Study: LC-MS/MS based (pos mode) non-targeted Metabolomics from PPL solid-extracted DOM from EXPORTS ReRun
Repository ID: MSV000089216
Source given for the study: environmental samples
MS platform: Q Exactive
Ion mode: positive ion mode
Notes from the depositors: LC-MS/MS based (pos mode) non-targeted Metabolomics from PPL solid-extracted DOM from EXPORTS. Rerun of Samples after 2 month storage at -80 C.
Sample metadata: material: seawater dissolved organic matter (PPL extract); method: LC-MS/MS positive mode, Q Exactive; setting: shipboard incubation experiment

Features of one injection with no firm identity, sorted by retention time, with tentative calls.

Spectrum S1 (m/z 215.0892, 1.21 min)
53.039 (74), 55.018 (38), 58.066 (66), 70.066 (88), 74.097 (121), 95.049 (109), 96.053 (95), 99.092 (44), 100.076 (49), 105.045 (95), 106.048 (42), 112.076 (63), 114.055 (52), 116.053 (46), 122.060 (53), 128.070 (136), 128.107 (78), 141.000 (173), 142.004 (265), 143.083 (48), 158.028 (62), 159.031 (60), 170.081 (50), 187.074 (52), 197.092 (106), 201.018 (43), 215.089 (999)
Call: Low-mass fragments fit 112.076 C6H10NO+, 105.045 C6H5N2+, 99.092 C5H11N2+, 70.066 C4H8N+, 58.066 C3H8N+, 53.039 C4H5+. Possible markers: 70.066 (proline immonium). No confident formula. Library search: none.

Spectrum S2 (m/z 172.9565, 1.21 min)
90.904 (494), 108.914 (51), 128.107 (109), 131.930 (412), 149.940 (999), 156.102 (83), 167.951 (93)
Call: Reads as inorganic or metal-containing ion.

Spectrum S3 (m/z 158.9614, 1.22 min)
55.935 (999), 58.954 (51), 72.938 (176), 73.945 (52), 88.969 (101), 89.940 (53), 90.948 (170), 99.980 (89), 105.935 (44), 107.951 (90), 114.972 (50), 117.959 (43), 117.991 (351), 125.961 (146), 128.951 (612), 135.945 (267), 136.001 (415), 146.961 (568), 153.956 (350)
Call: Reads as inorganic or metal-containing ion.

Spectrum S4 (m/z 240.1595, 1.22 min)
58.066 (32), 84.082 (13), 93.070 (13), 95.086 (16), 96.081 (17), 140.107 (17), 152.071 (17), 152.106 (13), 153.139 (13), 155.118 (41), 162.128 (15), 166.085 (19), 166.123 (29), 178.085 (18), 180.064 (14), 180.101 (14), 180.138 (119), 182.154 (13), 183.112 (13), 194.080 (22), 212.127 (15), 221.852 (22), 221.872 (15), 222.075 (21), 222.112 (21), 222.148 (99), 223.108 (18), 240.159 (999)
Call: Ion formula C13H22NO3+; adduct and structure open.

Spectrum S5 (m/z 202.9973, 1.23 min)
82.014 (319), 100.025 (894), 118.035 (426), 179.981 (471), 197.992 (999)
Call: Probably not a sample metabolite as such: magnesium adduct ion, MgC4H7N2O4S+.

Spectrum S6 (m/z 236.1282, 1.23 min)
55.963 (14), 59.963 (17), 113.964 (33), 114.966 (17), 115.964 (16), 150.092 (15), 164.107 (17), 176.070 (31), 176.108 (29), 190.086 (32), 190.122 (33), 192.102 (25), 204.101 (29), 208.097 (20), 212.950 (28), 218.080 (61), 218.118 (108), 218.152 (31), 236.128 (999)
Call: Ion formula C13H18NO3+; adduct and structure open. A better scan would help confirm this.

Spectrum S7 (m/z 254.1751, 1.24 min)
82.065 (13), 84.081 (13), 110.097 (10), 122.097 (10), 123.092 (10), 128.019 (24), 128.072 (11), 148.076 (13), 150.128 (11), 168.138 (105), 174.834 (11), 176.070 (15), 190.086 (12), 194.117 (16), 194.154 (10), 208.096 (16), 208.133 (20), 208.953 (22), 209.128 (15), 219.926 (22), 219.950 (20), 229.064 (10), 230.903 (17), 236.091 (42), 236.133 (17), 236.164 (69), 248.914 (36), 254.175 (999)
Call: Ion formula C14H24NO3+; adduct and structure open.

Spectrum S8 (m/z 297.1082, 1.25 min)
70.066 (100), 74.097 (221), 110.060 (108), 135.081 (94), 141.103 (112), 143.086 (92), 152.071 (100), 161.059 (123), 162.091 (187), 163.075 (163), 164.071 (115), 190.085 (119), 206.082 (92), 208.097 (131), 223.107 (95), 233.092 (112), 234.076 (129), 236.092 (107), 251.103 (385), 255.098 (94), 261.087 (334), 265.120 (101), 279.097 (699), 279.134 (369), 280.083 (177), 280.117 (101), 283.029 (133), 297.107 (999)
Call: Likely formula C13H16N2O6 ([M+H]+, ion C13H17N2O6+).
Chance of each structure for C13H16N2O6 [M+H]+: O=C(O)CCCN=CC=C1C=C(C(=O)O)NC(C(=O)O)C1: 0.13; O=C(O)CCC(N=CC=C1C=C(C(=O)O)NCC1)C(=O)O: 0.04; Cc1ncc(CO)c(C=NC(CCC(=O)O)C(=O)O)c1O: 0.04; something else: 0.79
Annotated peaks: 297.107 = C13H17N2O6+ (precursor); 280.083 = C13H14NO6+ loss of NH3; 255.098 = C11H15N2O5+ loss of C2H2O; 251.103 = C12H15N2O4+ loss of CH2O2; 236.092 = C12H14NO4+ loss of CH3NO2; 234.076 = C12H12NO4+ loss of CH5NO2; 233.092 = C12H13N2O3+ loss of CH2O2 + H2O; 208.097 = C11H14NO3+ loss of C2H3NO3; 206.082 = C11H12NO3+ loss of C2H5NO3; 164.071 = C9H10NO2+; 162.091 = C10H12NO+; 152.071 = C8H10NO2+; 143.086 = C11H11+; 141.103 = C7H13N2O+; 135.081 = C9H11O+; 110.060 = C6H8NO+; 74.097 = C4H12N+; 70.066 = C4H8N+

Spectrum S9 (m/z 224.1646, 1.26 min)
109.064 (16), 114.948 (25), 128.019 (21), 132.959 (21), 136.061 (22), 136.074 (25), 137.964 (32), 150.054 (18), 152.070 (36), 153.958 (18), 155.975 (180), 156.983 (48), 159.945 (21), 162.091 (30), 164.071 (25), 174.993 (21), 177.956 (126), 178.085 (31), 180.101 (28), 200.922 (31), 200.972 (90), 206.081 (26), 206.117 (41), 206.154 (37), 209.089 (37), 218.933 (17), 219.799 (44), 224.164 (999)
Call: Tentative composition C13H22NO2+. A better scan would help confirm this.

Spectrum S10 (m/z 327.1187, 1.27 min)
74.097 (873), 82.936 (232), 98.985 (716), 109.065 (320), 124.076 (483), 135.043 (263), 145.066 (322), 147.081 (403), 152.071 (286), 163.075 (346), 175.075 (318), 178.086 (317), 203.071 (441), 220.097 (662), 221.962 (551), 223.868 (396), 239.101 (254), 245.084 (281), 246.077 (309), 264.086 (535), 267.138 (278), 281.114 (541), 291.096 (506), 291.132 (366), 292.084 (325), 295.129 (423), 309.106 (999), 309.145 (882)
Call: Tentative composition C14H19N2O7+.

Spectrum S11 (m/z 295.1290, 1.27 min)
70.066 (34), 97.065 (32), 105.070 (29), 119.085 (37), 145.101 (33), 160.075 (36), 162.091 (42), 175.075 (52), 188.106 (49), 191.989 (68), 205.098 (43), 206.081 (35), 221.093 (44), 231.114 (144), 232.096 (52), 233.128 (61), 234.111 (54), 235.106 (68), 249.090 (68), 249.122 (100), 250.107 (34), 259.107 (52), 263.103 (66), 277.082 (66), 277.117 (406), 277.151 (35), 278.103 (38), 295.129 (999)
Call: Ion formula C14H19N2O5+; adduct and structure open. A better scan would help confirm this.

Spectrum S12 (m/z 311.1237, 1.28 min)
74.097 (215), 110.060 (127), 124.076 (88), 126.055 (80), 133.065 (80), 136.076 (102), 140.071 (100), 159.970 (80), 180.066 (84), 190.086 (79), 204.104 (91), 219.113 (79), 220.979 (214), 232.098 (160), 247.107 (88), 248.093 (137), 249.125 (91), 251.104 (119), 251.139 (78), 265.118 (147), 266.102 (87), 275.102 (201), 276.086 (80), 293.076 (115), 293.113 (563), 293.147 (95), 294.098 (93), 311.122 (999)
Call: Mass differences fit NH3 to 294.098, H2O to 293.113, CH3NO to 266.102, C2H4O2 to 251.104. Low-mass fragments fit 140.071 C7H10NO2+, 136.076 C8H10NO+, 126.055 C6H8NO2+, 124.076 C7H10NO+, 110.060 C6H8NO+, 74.097 C4H12N+. Possible markers: 136.076 (tyrosine immonium). No confident formula. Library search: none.

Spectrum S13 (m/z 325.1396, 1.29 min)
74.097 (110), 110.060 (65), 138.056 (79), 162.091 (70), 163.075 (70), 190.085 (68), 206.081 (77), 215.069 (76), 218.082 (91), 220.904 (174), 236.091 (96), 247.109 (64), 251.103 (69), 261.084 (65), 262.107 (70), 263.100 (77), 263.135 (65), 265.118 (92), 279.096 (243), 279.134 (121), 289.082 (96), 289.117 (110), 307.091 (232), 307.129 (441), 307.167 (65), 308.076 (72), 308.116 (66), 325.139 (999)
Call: Tentative composition C15H21N2O6+.

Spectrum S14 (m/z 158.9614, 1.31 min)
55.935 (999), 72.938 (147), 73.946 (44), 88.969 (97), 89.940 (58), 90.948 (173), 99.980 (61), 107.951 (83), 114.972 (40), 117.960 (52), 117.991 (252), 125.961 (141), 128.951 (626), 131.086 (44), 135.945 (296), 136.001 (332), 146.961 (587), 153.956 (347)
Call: Reads as inorganic or metal-containing ion.

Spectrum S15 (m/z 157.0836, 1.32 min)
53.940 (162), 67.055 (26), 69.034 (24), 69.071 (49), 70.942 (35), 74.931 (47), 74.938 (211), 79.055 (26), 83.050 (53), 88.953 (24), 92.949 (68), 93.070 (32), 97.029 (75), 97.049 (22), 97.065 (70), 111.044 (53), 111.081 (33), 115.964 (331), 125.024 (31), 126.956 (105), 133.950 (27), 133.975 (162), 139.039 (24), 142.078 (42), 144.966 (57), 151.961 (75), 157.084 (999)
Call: Low-mass fragments fit 111.044 C6H7O2+, 97.029 C5H5O2+, 83.050 C5H7O+. No confident formula. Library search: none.

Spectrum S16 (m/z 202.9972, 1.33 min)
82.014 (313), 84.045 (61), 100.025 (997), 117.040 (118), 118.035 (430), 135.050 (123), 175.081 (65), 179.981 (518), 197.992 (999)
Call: Probably not a sample metabolite as such: magnesium adduct ion, MgC4H7N2O4S+.

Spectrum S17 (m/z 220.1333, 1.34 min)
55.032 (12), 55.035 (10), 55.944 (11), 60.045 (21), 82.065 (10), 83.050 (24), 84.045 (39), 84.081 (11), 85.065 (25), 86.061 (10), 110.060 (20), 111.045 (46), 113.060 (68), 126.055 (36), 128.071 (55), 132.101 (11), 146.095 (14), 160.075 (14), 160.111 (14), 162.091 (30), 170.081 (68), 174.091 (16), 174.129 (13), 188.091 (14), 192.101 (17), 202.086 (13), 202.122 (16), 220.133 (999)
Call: Likely formula C13H17NO2 ([M+H]+, ion C13H18NO2+).
Annotated peaks: 220.133 = C13H18NO2+ (precursor); 192.101 = C11H14NO2+ loss of C2H4; 174.129 = C12H16N+ loss of CH2O2; 174.091 = C11H12NO+ loss of C2H6O; 162.091 = C10H12NO+ loss of C3H6O; 132.101 = C6H14NO2+ loss of C7H4; 128.071 = C6H10NO2+ loss of C7H8; 126.055 = C6H8NO2+ loss of C7H10; 113.060 = C6H9O2+; 111.045 = C6H7O2+; 110.060 = C6H8NO+; 86.061 = C4H8NO+; 85.065 = C5H9O+; 84.081 = C5H10N+; 84.045 = C4H6NO+; 83.050 = C5H7O+; 82.065 = C5H8N+; 60.045 = C2H6NO+

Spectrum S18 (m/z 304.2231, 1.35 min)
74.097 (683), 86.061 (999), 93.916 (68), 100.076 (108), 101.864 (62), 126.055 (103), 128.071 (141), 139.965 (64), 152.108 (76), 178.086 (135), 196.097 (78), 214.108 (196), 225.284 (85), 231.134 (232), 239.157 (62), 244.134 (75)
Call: Low-mass fragments fit 128.071 C6H10NO2+, 100.076 C5H10NO+, 86.061 C4H8NO+, 74.097 C4H12N+. Candidate ion formulas, none certain: C14H30N3O4+ 0.48. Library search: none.

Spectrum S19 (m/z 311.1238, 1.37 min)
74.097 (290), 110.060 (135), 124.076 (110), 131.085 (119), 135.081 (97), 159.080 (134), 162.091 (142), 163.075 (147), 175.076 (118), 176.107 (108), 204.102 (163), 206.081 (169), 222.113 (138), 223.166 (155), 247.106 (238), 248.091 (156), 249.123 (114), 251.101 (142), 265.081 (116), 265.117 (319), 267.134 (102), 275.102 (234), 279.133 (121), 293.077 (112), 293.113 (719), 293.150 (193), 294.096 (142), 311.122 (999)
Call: Mass differences fit CO2 to 267.134. Low-mass fragments fit 135.081 C9H11O+, 131.085 C10H11+, 124.076 C7H10NO+, 110.060 C6H8NO+, 74.097 C4H12N+. No confident formula. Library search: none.
